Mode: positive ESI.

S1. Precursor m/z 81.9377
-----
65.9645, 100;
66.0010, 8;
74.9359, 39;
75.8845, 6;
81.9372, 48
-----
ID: Likely inorganic or metal-containing ion. (p = 0.65). tR 0.3 min.

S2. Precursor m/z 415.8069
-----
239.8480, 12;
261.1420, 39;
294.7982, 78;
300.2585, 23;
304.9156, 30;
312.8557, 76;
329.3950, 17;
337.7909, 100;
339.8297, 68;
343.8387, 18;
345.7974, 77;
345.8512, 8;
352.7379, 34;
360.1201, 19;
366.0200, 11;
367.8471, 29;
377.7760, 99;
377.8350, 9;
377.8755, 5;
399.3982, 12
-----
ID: Likely inorganic or metal-containing ion. (p = 0.65). tR 0.5 min.

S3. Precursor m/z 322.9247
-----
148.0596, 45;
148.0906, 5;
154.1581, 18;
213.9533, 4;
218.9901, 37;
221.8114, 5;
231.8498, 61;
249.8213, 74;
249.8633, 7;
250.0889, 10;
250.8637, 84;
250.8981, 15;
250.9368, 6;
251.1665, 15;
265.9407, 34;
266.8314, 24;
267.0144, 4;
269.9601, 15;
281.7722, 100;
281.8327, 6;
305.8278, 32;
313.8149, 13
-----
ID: Likely inorganic or metal-containing ion. (p = 0.65). tR 0.5 min.

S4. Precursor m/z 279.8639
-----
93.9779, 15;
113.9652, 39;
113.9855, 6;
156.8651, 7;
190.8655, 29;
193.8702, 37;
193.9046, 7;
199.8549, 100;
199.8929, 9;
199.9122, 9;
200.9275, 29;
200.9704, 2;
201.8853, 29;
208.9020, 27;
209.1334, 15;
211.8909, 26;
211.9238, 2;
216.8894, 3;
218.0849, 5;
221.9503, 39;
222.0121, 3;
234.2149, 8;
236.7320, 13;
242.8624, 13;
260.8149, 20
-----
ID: Likely inorganic or metal-containing ion. (p = 0.65). tR 0.6 min.

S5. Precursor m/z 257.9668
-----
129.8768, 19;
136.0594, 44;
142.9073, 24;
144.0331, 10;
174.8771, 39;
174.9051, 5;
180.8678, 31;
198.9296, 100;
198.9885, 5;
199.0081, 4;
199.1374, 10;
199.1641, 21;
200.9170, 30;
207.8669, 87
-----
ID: Likely inorganic or metal-containing ion. (p = 0.65). tR 0.8 min.

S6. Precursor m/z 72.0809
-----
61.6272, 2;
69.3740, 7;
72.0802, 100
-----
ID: The ion is C4H10N+. This scan alone may not settle the call. tR 0.9 min.

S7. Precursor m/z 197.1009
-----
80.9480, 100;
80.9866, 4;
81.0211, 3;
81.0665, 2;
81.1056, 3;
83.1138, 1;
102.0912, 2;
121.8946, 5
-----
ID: The ion is C6H14N4NaO2+. This ion alone may not settle the call. Much of the strong signal is not assigned to this ion. tR 1.0 min.

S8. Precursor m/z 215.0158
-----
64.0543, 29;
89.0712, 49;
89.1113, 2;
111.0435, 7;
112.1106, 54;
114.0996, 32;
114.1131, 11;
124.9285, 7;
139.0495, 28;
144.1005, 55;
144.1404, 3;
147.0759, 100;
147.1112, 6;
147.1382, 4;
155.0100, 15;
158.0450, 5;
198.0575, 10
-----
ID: No confident formula. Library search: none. tR 1.3 min.

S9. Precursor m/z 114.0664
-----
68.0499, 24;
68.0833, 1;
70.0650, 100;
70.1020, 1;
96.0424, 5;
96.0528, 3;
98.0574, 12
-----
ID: Ion C4H8N3O+, likely [M+H]+ of C4H7N3O; structure open. tR 1.3 min.

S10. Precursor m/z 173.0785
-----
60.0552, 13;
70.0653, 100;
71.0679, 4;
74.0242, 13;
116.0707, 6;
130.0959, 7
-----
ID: Small ions: 116.0707 C5H10NO2+, 70.0653 C4H8N+. Often a marker: 70.0653 (proline immonium); isomers are possible. No confident formula. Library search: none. tR 1.5 min.

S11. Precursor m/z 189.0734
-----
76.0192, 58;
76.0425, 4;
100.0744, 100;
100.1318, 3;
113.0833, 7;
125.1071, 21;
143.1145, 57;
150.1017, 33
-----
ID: No confident formula. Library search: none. tR 1.8 min.

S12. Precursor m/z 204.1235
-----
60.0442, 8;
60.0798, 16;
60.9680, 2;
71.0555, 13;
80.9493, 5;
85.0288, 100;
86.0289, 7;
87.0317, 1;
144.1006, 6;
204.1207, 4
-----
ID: Tentative composition C9H18NO4+. This spectrum alone may not be enough to confirm it. (p = 0.67). tR 1.8 min.
Annotated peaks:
  204.1207 = C9H18NO4+ precursor
  85.0288 = C4H5O2+ loss of C5H13NO2
  60.0442 = C2H6NO+ loss of C7H12O3

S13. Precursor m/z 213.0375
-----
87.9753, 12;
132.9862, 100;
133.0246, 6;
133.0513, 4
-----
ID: Likely inorganic or metal-containing ion. (p = 0.65). tR 1.9 min.

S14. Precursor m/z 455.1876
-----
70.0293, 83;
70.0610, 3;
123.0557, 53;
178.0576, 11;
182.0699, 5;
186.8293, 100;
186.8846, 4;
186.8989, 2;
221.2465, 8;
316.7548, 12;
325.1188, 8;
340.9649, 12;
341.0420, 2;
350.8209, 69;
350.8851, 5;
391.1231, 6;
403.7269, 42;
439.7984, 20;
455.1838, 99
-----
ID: Small ions: 123.0557 C6H7N2O+, 70.0293 C3H4NO+. No confident formula. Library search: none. tR 2.9 min.

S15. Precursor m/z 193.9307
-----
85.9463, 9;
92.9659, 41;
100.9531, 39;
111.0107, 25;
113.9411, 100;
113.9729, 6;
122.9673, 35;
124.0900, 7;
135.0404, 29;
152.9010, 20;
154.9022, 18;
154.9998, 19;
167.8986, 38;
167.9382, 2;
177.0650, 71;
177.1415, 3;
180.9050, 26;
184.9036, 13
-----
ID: Likely inorganic or metal-containing ion. (p = 0.65). tR 2.9 min.

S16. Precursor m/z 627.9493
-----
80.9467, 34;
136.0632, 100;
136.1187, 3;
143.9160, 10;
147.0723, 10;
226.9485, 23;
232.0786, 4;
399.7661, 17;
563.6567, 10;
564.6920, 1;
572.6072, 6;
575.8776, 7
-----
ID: Likely inorganic or metal-containing ion. (p = 0.65). tR 3.1 min.

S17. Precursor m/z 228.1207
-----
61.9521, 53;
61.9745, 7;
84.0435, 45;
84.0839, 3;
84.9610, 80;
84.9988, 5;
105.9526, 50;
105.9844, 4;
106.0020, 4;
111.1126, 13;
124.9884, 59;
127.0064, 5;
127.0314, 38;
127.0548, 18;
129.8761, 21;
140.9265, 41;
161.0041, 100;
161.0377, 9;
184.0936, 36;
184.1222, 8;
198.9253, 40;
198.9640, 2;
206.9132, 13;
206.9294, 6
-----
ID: Small ions: 84.0435 C4H6NO+. Often a marker: 84.0435 (glutamate or glutamine fragment); isomers are possible. No confident formula. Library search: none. tR 3.4 min.

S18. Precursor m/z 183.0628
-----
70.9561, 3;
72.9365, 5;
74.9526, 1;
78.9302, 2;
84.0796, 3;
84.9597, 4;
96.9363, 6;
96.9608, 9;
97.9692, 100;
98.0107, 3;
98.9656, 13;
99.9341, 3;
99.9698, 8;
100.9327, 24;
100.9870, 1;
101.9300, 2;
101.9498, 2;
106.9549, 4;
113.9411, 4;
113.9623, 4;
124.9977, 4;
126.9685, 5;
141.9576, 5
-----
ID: Likely inorganic or metal-containing ion. (p = 0.80). tR 3.9 min.

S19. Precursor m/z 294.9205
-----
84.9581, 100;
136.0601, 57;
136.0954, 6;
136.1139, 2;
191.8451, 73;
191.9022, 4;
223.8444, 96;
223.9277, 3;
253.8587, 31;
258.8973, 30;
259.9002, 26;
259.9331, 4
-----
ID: Likely inorganic or metal-containing ion. (p = 0.65). tR 4.2 min.

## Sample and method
Sample origin: Homo sapiens
MS platform: 6540 Q-TOF LC/MS
Study design: Human MAIT cells from healthy donors were stimulated for 16 h with cytokines (IL-12/IL-18), anti-CD3/CD28 antibodies or both, and compared with unstimulated cells. The study asks how TCR-dependent and TCR-independent stimulation change the intracellular metabolome.
Treatment: anti-CD3/CD28 antibodies
Material: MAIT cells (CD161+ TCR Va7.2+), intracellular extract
Time: 16 h
Project: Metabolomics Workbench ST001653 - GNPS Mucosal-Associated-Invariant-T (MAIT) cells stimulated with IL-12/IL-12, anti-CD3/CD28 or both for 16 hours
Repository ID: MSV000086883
